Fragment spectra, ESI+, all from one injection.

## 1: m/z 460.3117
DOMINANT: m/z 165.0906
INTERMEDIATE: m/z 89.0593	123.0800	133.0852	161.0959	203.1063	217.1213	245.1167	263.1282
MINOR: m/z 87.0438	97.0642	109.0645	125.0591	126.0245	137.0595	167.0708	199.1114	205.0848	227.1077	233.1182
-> Low-mass fragments fit 137.0595 C8H9O2+, 133.0852 C6H13O3+, 125.0591 C7H9O2+, 123.0800 C8H11O+, 109.0645 C7H9O+, 97.0642 C6H9O+, 89.0593 C4H9O2+, 87.0438 C4H7O2+. Commonly read as 89.0593 (polyethylene glycol unit), though other structures fit. No confident formula. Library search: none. Retention time: 245 s.

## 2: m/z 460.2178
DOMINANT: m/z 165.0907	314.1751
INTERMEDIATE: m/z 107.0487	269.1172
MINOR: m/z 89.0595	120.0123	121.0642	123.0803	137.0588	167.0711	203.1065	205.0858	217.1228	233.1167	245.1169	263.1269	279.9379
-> Low-mass fragments fit 165.0907 C10H13O2+, 123.0803 C8H11O+, 107.0487 C7H7O+, 89.0595 C4H9O2+. No confident formula. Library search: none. Retention time: 247 s.

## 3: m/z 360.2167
DOMINANT: m/z 177.0910 [C11H13O2+ (loss of C10H17NO2)]
INTERMEDIATE: m/z 176.0834 [C11H12O2+•]	191.1066 [C12H15O2+ (loss of C9H15NO2)]	192.1144 [C12H16O2+•]
MINOR: m/z 137.0597 [C8H9O2+]	160.0881	162.0675	163.0753 [C10H11O2+ (loss of C11H19NO2)]
-> Tentative composition C21H30NO4+. (p = 0.89). Retention time: 247 s.

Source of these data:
Sample origin: Piper fimbriulatum
Run details: method: Orbitrap ID-X, LC-MS/MS
Project: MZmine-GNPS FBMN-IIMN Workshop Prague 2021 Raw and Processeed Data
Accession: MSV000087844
